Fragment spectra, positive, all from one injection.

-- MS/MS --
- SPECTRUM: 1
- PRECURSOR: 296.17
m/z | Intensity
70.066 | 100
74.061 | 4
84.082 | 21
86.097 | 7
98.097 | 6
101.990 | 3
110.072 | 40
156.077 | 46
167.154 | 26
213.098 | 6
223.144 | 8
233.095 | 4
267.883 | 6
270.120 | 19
Fragments with one fitting formula: 98.097 C6H12N+, 86.097 C5H12N+, 84.082 C5H10N+, 70.066 C4H8N+. Commonly read as 84.082 (lysine or pipecolate immonium), 70.066 (proline immonium), though other structures fit. Formula: undetermined. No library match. tR 9.7 min.

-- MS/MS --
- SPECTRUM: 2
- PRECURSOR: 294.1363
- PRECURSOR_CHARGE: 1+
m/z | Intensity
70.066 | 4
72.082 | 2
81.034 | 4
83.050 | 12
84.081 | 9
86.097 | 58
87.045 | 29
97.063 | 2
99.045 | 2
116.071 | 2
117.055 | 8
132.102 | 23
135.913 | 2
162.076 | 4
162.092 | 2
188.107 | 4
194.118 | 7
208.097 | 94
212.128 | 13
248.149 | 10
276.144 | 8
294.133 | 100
Fragments with one fitting formula: 117.055 C5H9O3+, 87.045 C4H7O2+, 86.097 C5H12N+, 84.081 C5H10N+. Commonly read as 86.097 (leucine or isoleucine immonium), though other structures fit. Formula: undetermined. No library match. tR 9.7 min.

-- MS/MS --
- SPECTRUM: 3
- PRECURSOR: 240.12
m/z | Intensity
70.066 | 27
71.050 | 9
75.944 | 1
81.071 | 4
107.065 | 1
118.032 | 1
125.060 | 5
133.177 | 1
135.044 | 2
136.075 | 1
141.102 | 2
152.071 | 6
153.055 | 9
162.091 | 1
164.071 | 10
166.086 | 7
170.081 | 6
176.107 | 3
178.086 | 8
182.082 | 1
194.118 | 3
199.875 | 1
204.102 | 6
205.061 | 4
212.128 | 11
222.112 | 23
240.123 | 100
Fragments with one fitting formula: 81.071 C6H9+, 70.066 C4H8N+. Commonly read as 70.066 (proline immonium), though other structures fit. Formula: undetermined. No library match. tR 9.8 min.

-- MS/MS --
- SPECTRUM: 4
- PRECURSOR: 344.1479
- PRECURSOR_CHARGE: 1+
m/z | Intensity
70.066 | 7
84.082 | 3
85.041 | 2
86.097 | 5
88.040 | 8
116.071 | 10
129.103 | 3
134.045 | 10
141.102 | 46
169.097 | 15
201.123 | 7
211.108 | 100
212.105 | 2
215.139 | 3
Fragments with one fitting formula: 116.071 C5H10NO2+, 88.040 C3H6NO2+, 86.097 C5H12N+, 70.066 C4H8N+. Formula: undetermined. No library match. tR 9.8 min.

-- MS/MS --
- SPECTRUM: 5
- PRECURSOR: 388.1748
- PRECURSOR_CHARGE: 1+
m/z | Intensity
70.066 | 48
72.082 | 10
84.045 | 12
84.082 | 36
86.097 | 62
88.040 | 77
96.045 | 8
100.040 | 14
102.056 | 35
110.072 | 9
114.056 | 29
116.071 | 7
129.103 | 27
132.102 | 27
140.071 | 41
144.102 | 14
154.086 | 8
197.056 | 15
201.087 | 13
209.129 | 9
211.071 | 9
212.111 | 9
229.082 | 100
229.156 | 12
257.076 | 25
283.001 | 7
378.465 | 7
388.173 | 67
Fragments with one fitting formula: 116.071 C5H10NO2+, 114.056 C5H8NO2+, 102.056 C4H8NO2+, 100.040 C4H6NO2+, 88.040 C3H6NO2+, 86.097 C5H12N+, 84.082 C5H10N+, 84.045 C4H6NO+, 72.082 C4H10N+, 70.066 C4H8N+. Commonly read as 86.097 (leucine or isoleucine immonium), 84.082 (lysine or pipecolate immonium), 70.066 (proline immonium), though other structures fit. Formula: undetermined. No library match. tR 10.0 min.

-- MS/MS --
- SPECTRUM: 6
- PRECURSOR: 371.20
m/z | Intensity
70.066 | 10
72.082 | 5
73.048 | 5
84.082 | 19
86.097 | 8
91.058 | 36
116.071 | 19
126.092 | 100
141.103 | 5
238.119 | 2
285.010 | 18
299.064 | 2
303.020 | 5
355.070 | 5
Fragments with one fitting formula: 116.071 C5H10NO2+, 86.097 C5H12N+, 84.082 C5H10N+, 70.066 C4H8N+. Commonly read as 84.082 (lysine or pipecolate immonium), though other structures fit. Formula: undetermined. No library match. tR 10.0 min.

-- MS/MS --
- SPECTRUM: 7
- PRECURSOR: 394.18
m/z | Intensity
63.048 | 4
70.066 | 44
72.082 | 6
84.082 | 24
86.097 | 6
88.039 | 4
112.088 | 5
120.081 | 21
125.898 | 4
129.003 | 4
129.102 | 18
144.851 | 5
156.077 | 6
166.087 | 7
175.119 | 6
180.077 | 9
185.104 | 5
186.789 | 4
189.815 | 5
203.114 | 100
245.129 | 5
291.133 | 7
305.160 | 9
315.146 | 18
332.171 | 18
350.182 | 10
Fragments with one fitting formula: 120.081 C8H10N+, 86.097 C5H12N+, 84.082 C5H10N+, 72.082 C4H10N+, 70.066 C4H8N+. Commonly read as 120.081 (phenylalanine immonium), 84.082 (lysine or pipecolate immonium), 70.066 (proline immonium), though other structures fit. Formula: undetermined. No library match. tR 10.0 min.

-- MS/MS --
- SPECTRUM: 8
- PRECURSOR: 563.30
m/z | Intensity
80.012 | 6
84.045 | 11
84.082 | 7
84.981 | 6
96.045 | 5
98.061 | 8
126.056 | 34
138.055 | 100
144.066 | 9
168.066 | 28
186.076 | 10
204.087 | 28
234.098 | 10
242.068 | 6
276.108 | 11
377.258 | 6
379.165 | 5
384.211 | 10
Fragments with one fitting formula: 144.066 C6H10NO3+, 84.082 C5H10N+, 84.045 C4H6NO+. Formula: undetermined. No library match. tR 10.2 min.

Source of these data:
Organism: Streptomyces coelicolor
MS platform: Diones UltiMate 3000
Preparation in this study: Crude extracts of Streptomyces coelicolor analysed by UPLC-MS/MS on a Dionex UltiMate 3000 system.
Title: Streptomyces data August 2019
